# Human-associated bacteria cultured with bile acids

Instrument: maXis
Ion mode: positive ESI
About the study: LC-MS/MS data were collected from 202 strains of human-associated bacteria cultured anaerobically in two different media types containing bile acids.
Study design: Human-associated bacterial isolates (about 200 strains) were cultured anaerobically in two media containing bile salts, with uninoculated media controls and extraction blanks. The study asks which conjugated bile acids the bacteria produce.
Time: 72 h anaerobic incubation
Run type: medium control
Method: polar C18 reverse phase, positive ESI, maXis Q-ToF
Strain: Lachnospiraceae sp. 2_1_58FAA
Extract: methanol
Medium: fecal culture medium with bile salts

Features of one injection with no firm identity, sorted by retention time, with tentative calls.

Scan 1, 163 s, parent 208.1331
Dominant (> 20 %): 103.0531, 120.0807 [C8H10N+ (C4H8O2 lost)]. Intermediate (5–20 %): 84.9585, 98.0593 [C5H8NO+], 114.0904 [C6H12NO+ (C6H6O lost)], 121.0839, 138.1289, 183.1487. Minor (≤ 5 %): 80.0521, 86.0940, 93.0699 [C7H9+], 107.0513, 154.0736, 155.1494, 161.0687, 165.1451.
Interpretation: The ion is C12H18NO2+. This scan alone may not settle the call.

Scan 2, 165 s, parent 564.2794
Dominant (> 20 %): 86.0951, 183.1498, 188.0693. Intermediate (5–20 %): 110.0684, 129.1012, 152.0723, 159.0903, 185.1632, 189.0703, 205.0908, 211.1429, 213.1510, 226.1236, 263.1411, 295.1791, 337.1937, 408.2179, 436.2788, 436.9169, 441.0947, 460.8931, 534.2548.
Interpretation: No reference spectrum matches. No formula scored well.

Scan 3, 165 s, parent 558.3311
Dominant (> 20 %): 86.0955 [C5H12N+], 263.1410 [C17H17N3+•], 360.1885, 361.1942. Intermediate (5–20 %): 102.0540 [C4H8NO2+], 157.1006 [C12H13+], 158.0931 [C6H12N3O2+], 209.1428, 227.1267, 228.1535, 229.1262, 241.0791, 264.1396 [C18H18NO+], 296.1648 [C19H22NO2+], 350.9040, 369.4492, 396.0621, 406.7233, 428.1335, 441.2172 [C28H29N2O3+], 495.9246, 542.7430.
Interpretation: Tentatively Cc1cc(CCCC(CC(=O)NO)C(=O)NC(C(=O)NC(C)c2ccccc2)C(C)(C)C)ccc1-c1ccccc1 or a related isomer (C34H43N3O4, [M+H]+).
Chance of each structure for C34H43N3O4 [M+H]+: 0.45 Cc1cc(CCCC(CC(=O)NO)C(=O)NC(C(=O)NC(C)c2ccccc2)C(C)(C)C)ccc1-c1ccccc1; 0.55 other

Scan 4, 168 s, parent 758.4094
Dominant (> 20 %): 217.1334 [C13H17N2O+], 227.1034, 344.1808 [C15H26N3O6+], 588.3005. Intermediate (5–20 %): 120.0800 [C8H10N+], 199.1061, 228.1019 [C14H14NO2+], 229.1190, 245.1248 [C9H17N4O4+], 247.1254, 268.1685 [C18H22NO+], 326.1714, 345.1879, 415.2364, 471.2224. Minor (≤ 5 %): 143.1198, 171.0802, 273.1612 [C16H21N2O2+], 298.1544, 443.2295, 491.2526, 659.3367 [C32H47N6O9+ (C5H9NO lost)].
Interpretation: Likely formula C37H55N7O10 ([M+H]+, ion C37H56N7O10+). Class: Carboxylic acids and derivatives.
Chance of each structure for C37H55N7O10 [M+H]+: 0.22 CC(NC(=O)C(N)C(C)C)C(=O)N1CCCC1C(=O)NC(Cc1ccccc1)C(=O)N1CCCC1C(=O)NC(CCC(=O)O)C(=O)NC(C(=O)O)C(C)C (in silico); 0.78 other

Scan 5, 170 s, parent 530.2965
Dominant (> 20 %): 127.0869 [C6H11N2O+], 155.0824 [C7H11N2O2+], 229.1539 [C11H21N2O3+]. Intermediate (5–20 %): 84.0798 [C5H10N+], 86.0950, 120.0759 [C3H10N3O2+], 183.1518, 197.0824 [C11H9N4+], 217.1295 [C8H17N4O3+], 230.1575, 256.1433 [C15H18N3O+], 263.1480 [C12H23O6+], 284.1345 [C11H18N5O4+], 399.2419. Minor (≤ 5 %): 141.1019 [C7H13N2O+], 231.1176 [C18H15+], 242.1588, 274.1527, 344.1844, 373.1784, 376.2286 [C25H30NO2+], 484.8708.
Interpretation: Likely formula C27H39N5O6 ([M+H]+, ion C27H40N5O6+).
Chance of each structure for C27H39N5O6 [M+H]+: 0.16 CCC(C)C(NC(=O)C1CCCN1C(=O)C(Cc1ccccc1)NC(=O)C1CCCN1C(=O)CN)C(=O)O; 0.09 CC(C)CC(NC(=O)C1CCCN1C(=O)C(Cc1ccccc1)NC(=O)C1CCCN1C(=O)CN)C(=O)O; 0.06 CC=C(NC(=O)C(C)N)C(=O)NC(Cc1ccccc1)C(=O)N1CCCC1C(=O)NC(CC(C)C)C(=O)O (in silico); 0.69 other

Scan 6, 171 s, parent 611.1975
Dominant (> 20 %): 303.0858 [C16H15O6+]. Intermediate (5–20 %): 85.0284 [C4H5O2+], 153.0182 [C7H5O4+], 177.0538 [C10H9O3+], 195.0286 [C9H7O5+], 263.0533, 301.0704 [C16H13O6+], 304.0895. Minor (≤ 5 %): 129.0547 [C6H9O3+], 179.0346, 219.0300, 245.0455, 302.0730, 413.1227.
Interpretation: Tentatively Hesperidin, COc1ccc(C2CC(=O)c3c(O)cc(OC4OC(COC5OC(C)C(O)C(O)C5O)C(O)C(O)C4O)cc3O2)cc1O or a related isomer (C28H34O15, [M+H]+). Class: Flavonoids.
Chance of each structure for C28H34O15 [M+H]+: 0.52 Hesperidin, COc1ccc(C2CC(=O)c3c(O)cc(OC4OC(COC5OC(C)C(O)C(O)C5O)C(O)C(O)C4O)cc3O2)cc1O; 0.15 Neohesperidin, COc1ccc(C2CC(=O)c3c(O)cc(OC4OC(CO)C(O)C(O)C4OC4OC(C)C(O)C(O)C4O)cc3O2)cc1O; 0.33 other

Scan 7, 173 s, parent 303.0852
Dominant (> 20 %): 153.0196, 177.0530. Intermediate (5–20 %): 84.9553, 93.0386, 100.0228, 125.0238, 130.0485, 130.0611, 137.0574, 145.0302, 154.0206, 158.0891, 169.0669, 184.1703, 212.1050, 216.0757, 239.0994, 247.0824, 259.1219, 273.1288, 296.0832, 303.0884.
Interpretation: Ion formula probably C16H15O6+.

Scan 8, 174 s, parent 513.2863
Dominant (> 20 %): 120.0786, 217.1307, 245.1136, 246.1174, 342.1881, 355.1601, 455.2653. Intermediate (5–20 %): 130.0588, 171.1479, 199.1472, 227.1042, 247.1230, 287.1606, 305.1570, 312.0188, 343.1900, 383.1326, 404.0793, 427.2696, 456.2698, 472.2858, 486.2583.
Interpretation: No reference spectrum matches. No formula scored well.

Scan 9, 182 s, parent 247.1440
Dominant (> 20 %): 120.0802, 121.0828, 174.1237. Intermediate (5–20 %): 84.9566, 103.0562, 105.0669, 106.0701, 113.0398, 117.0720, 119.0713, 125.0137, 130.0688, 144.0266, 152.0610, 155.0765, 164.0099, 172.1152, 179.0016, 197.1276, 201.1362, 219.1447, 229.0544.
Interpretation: Ion formula probably C14H19N2O2+. Much of the strong signal is not assigned to this ion.

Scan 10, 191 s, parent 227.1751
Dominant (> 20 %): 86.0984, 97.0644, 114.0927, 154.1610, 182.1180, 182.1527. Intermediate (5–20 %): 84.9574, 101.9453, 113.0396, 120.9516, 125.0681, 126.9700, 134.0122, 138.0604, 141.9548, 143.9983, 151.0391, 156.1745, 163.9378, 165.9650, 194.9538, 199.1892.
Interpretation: Ion formula probably C12H23N2O2+. Much of the strong signal is not assigned to this ion.

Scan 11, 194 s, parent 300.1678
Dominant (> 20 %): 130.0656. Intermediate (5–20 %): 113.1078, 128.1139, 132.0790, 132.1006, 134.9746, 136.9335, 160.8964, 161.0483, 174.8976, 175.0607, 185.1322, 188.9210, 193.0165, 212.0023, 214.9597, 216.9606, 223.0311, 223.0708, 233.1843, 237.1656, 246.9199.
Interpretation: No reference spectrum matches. No formula scored well. Small ions: 130.0656 C9H8N+, 113.1078 C6H13N2+.

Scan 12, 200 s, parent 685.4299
Dominant (> 20 %): 86.0968 [C5H12N+], 120.0832, 129.0997, 171.1116, 183.1490 [C10H19N2O+], 211.1419 [C9H17N5O+•], 217.1329 [C13H17N2O+], 231.1717 [C11H23N2O3+], 245.1270, 324.2273 [C17H30N3O3+], 342.1833, 441.3065 [C22H41N4O5+], 455.2676 [C25H35N4O4+], 685.4280 [C36H57N6O7+ (precursor)]. Intermediate (5–20 %): 84.0860, 197.1735, 330.1545, 343.1792, 491.8000, 503.5983, 549.3518, 551.7767.
Interpretation: Likely formula C36H56N6O7 ([M+H]+, ion C36H57N6O7+).
Chance of each structure for C36H56N6O7 [M+H]+: 0.23 CCC(C)C(NC(=O)C(NC(=O)C1CCCN1C(=O)C(Cc1ccccc1)NC(=O)C1CCCN1)C(C)CC)C(=O)NC(C(=O)O)C(C)C; 0.05 CCC(C)C(N)C(=O)N1CCCC1C(=O)NC(Cc1ccccc1)C(=O)N1CCCC1C(=O)NC(CC(C)C)C(=O)NC(C(=O)O)C(C)C (in silico); 0.72 other

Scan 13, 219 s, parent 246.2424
Dominant (> 20 %): 106.0863 [C4H12NO2+], 246.2424 [C14H32NO2+ (precursor)]. Intermediate (5–20 %): 88.0751 [C4H10NO+], 228.2317 [C14H30NO+ (H2O lost)]. Minor (≤ 5 %): 84.9563, 86.1015, 97.0275, 102.0896, 102.9691, 131.0474, 160.9198, 166.0685, 174.0619, 180.9974, 187.0854, 202.2109, 202.9994, 204.1265, 228.0515, 228.1311, 229.2303, 239.9299.
Interpretation: The ion is C14H32NO2+. This scan alone may not settle the call.
Chance of each structure: 0.21 Myristic acid, CCCCCCCCCCCCCC(=O)O as [M+NH4]+; 0.11 2-[decyl(2-hydroxyethyl)amino]ethanol, CCCCCCCCCCN(CCO)CCO as [M+H]+; 0.68 other

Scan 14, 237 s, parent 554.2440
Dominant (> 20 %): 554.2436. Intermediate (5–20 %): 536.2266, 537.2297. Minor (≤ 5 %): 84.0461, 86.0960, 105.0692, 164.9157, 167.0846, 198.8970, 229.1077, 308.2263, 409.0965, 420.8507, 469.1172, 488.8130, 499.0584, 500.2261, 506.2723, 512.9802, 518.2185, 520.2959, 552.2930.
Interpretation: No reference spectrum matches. No formula scored well. Small ions: 105.0692 C8H9+, 86.0960 C5H12N+.

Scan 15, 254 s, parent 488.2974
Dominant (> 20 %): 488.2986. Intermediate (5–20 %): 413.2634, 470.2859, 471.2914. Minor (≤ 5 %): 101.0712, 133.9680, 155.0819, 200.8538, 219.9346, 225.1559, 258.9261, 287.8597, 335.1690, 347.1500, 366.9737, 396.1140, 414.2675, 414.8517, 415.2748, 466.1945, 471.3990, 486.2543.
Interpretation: Tentatively glycocholic acid, CC(CCC(=O)NCC(=O)O)C1CCC2C3C(O)CC4CC(O)CCC4(C)C3CC(O)C12C or a related isomer (C26H43NO6, [M+Na]+).

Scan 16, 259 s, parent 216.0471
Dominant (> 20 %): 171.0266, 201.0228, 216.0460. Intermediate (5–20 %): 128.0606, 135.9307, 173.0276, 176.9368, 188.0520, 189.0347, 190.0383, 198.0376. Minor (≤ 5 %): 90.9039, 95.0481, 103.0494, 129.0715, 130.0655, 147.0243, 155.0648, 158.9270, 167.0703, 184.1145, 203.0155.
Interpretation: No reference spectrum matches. No formula scored well. Precursor loses H2O to 198.0376, CO to 188.0520, CH3NO to 171.0266. Small ions: 130.0655 C9H8N+.

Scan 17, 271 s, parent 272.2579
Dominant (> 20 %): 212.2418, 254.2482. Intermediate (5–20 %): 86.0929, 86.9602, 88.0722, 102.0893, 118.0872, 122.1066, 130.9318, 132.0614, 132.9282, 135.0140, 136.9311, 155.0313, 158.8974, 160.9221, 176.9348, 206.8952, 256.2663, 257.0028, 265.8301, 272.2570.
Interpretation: The ion is C16H34NO2+. Much of the strong signal is not assigned to this ion.

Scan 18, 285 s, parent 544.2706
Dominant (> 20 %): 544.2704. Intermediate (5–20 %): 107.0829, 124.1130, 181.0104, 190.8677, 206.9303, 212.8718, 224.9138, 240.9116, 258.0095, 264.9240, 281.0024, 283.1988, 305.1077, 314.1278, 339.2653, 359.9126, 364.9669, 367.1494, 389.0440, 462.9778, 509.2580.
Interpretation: Ion formula probably C31H39NNaO6+. This scan alone may not settle the call.

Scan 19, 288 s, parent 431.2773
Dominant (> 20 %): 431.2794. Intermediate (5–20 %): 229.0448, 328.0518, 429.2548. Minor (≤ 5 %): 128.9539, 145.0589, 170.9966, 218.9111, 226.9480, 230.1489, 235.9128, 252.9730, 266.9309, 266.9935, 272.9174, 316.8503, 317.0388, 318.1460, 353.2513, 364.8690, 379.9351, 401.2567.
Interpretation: The ion is C24H40NaO5+. This scan alone may not settle the call.

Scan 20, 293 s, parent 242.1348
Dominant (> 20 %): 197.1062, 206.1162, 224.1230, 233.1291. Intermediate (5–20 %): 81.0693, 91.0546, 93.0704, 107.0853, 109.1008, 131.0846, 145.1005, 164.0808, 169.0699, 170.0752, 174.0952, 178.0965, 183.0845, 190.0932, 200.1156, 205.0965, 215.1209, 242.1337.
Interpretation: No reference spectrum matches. No formula scored well. Precursor loses H2O to 224.1230.

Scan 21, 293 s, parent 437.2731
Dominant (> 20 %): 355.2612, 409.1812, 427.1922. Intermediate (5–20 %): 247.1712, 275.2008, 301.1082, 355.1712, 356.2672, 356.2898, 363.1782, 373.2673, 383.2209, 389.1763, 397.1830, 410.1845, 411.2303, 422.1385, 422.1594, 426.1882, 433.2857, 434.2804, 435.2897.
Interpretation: Ion formula probably C25H41O4S+. This scan alone may not settle the call. Much of the strong signal is not assigned to this ion.

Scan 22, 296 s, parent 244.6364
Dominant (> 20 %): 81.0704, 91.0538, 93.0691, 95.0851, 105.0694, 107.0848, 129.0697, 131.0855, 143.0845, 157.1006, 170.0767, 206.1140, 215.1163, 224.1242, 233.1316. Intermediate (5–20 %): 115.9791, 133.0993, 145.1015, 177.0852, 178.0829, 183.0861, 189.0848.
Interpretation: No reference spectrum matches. No formula scored well.
